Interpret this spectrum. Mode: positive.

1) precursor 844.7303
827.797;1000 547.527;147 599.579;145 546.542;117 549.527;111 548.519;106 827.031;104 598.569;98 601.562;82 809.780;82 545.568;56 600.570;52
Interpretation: Composition C53H96NO6+; not identified further. The selected precursor is its M+2 isotope peak. Retention 26.4 min.

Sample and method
Species: Homo sapiens
Mass spectrometer: LTQ Velos ETD
Run details: material: blood plasma; method: LC-MS/MS lipidomics positive mode; clinical group: reference population, no known metabolic disease
Data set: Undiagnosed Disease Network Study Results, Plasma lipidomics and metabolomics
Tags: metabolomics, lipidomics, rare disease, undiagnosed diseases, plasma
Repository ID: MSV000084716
